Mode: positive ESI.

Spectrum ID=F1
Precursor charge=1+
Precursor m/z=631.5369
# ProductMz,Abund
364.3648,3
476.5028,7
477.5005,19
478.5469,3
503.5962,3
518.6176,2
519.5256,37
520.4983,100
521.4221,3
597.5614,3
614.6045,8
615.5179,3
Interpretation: Reads as inorganic or metal-containing ion. RT 32.6 min.

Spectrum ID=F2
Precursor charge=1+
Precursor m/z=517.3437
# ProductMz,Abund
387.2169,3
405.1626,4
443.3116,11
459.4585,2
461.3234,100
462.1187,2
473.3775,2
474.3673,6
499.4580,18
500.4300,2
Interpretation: Formula candidates: C26H55NaO4PS+ 0.12. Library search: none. RT 32.9 min.

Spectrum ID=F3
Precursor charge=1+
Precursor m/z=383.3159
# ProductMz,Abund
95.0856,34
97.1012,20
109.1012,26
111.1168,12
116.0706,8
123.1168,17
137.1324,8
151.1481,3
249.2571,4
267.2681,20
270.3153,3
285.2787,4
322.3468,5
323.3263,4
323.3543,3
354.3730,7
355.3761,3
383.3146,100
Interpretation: Tentative composition C23H43O4+. RT 33.8 min.

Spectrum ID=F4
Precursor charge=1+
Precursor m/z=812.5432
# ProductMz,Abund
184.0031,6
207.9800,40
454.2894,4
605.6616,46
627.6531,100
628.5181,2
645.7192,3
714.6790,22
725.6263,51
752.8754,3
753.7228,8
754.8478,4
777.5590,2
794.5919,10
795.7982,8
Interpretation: Tentative composition C44H79NO10P+. Some main peaks are unassigned, so the spectrum may be mixed. RT 33.9 min.

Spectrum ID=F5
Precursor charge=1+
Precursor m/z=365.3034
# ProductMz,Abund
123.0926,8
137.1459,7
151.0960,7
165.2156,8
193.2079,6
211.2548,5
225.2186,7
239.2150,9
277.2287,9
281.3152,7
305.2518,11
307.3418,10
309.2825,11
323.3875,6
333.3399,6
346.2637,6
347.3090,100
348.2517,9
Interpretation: Tentative composition C23H41O3+. A better scan would help confirm this. RT 34.5 min.

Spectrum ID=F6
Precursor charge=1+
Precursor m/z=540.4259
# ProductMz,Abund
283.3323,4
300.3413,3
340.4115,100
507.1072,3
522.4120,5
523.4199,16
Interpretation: Ion formula C31H58NO6+; adduct and structure open. A better scan would help confirm this. Some main peaks are unassigned, so the spectrum may be mixed. RT 34.7 min.

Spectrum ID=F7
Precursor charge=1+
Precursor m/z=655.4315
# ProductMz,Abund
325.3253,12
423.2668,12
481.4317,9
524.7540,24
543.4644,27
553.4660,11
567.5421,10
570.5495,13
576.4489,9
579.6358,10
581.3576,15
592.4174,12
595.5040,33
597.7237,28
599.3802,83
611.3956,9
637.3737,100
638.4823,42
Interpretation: Tentative composition C38H59N2O7+. Another ion of the same compound would help confirm this. RT 34.9 min.

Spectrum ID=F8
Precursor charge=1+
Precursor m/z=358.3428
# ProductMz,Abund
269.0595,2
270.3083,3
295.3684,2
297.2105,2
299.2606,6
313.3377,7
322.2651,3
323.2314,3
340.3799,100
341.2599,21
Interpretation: Tentative composition C20H44N3O2+. A better scan would help confirm this. Some main peaks are unassigned, so the spectrum may be mixed. RT 35.3 min.

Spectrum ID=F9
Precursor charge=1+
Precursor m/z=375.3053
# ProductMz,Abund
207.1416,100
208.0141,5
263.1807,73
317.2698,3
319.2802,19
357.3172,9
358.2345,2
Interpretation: Tentative composition C28H39+. A better scan would help confirm this. Some main peaks are unassigned, so the spectrum may be mixed. RT 35.5 min.

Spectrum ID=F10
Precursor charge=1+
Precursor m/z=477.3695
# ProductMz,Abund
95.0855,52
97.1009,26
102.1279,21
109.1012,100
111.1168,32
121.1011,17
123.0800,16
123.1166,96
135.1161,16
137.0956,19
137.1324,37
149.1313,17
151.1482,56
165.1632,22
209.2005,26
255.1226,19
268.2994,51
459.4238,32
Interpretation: By mass alone: 165.1632 C12H21+, 151.1482 C11H19+, 137.1324 C10H17+, 123.1166 C9H15+, 111.1168 C8H15+, 109.1012 C8H13+, 97.1009 C7H13+, 95.0855 C7H11+. Formula candidates: C28H49N2O4+ 0.34. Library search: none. RT 37.5 min.

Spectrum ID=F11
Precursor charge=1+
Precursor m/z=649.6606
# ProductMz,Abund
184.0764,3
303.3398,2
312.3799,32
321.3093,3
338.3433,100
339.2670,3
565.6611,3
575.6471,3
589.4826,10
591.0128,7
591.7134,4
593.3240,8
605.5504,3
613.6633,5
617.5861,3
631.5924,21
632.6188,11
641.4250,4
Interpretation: Tentative composition C42H85N2O2+. RT 37.6 min.

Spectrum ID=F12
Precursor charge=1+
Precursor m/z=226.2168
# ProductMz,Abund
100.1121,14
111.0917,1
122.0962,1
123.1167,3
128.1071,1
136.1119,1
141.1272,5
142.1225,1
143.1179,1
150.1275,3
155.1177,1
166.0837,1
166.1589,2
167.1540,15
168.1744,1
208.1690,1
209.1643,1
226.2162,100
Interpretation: Tentative composition C14H28NO+. This spectrum alone may not be enough to confirm it. RT 39.4 min.

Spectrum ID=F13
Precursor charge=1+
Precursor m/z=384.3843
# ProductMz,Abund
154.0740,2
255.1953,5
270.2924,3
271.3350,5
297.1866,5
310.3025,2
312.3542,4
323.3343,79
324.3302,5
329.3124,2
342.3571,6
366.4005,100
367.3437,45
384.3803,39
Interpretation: Tentative composition C24H50NO2+. A better scan would help confirm this. Some main peaks are unassigned, so the spectrum may be mixed. RT 39.9 min.

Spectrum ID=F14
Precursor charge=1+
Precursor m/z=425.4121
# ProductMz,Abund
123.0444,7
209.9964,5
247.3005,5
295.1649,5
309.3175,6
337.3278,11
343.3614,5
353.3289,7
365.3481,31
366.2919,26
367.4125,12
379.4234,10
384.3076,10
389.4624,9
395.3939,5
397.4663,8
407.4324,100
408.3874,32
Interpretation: Losses from the precursor: NH3 to 408.3874. By mass alone: 123.0444 C7H7O2+. No formula scored well. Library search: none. RT 40.0 min.

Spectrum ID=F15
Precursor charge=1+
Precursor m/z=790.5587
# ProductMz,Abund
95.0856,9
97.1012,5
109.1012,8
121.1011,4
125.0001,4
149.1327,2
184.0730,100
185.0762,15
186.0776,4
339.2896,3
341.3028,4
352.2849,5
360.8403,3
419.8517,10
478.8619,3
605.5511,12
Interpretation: Likely formula C42H80NO10P ([M+H]+, ion C42H81NO10P+). RT 40.4 min.

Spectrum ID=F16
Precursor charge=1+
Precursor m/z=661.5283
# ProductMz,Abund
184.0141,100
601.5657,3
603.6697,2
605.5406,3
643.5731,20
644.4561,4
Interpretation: Formula candidates: C36H74N2O6P+ 0.10. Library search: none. RT 40.7 min.

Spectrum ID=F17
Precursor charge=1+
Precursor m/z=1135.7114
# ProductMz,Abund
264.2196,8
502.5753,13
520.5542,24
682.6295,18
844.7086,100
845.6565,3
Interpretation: Likely formula C57H104N2O21 ([M+H-H2O]+, ion C57H103N2O20+). A better scan would help confirm this. RT 40.8 min.
Candidates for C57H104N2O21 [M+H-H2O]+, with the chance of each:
GM3 d18:1/16:0, CCCCCCCCCCCCCC=CC(O)C(COC1OC(CO)C(OC2OC(CO)C(O)C(OC3(C(=O)O)CC(O)C(NC(C)=O)C(C(O)C(O)CO)O3)C2O)C(O)C1O)NC(=O)CCCCCCCCCCCCCCC, p=0.21
not listed, p=0.79

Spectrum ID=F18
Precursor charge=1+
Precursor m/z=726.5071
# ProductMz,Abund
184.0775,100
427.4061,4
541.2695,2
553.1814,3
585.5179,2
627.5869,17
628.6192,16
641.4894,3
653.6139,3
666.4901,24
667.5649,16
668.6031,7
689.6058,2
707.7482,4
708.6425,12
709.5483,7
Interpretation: Tentative composition C40H73NO8P+. RT 42.5 min.

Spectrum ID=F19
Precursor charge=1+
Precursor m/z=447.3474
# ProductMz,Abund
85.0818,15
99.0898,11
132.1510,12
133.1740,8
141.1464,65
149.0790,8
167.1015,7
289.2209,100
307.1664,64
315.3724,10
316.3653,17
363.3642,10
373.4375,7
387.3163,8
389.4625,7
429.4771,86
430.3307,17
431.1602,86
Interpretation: Tentative composition C28H47O4+. Some main peaks are unassigned, so the spectrum may be mixed. RT 42.8 min.

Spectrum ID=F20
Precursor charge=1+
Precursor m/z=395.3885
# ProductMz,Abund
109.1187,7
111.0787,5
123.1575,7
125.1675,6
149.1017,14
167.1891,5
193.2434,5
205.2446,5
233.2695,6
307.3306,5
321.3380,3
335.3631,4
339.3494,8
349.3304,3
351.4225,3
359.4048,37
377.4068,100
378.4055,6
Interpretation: Ion formula C26H51O2+; adduct and structure open. A better scan would help confirm this. Some main peaks are unassigned, so the spectrum may be mixed. RT 43.0 min.

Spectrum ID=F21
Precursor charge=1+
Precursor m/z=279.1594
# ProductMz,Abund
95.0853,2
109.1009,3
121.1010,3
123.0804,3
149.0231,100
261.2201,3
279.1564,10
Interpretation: Tentatively Dibutyl phthalate, CCCCOC(=O)c1ccccc1C(=O)OCCCC or a related isomer (C16H22O4, [M+H]+). RT 43.3 min.
Candidates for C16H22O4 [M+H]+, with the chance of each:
Dibutyl phthalate, CCCCOC(=O)c1ccccc1C(=O)OCCCC, p=0.51
Diisobutyl phthalate, CC(C)COC(=O)c1ccccc1C(=O)OCC(C)C, p=0.07
MEHP, CCCCC(CC)COC(=O)c1ccccc1C(=O)O, p=0.05
not listed, p=0.37

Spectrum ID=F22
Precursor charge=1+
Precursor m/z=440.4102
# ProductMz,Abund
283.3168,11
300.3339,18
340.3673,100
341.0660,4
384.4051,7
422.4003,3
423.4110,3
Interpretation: Ion formula C27H54NO3+; adduct and structure open. A better scan would help confirm this. RT 43.3 min.

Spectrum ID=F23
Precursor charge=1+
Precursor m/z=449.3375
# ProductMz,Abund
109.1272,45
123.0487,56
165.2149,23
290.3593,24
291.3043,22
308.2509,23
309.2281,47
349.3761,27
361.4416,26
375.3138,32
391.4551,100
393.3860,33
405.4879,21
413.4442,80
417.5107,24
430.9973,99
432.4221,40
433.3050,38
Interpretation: Tentative composition C26H45N2O4+. RT 43.4 min.

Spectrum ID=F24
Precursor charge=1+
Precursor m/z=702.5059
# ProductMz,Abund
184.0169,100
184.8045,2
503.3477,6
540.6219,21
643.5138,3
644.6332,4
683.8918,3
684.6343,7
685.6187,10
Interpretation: Tentative composition C38H73NO8P+. A better scan would help confirm this. RT 43.6 min.

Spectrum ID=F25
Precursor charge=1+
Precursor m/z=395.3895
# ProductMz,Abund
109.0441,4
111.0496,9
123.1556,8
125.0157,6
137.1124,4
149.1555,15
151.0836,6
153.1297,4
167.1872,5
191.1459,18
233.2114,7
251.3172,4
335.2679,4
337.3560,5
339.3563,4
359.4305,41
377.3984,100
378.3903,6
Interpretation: Ion formula C26H51O2+; adduct and structure open. A better scan would help confirm this. Some main peaks are unassigned, so the spectrum may be mixed. RT 44.2 min.

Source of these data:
Source: Homo sapiens
Mass spectrometer: LTQ Orbitrap Velos
Sample metadata: method: lipidomics LC-MS/MS, HSST3 column, positive mode; material: primary lung fibroblasts; treatment: mock infection (control); time: 36 h
Title: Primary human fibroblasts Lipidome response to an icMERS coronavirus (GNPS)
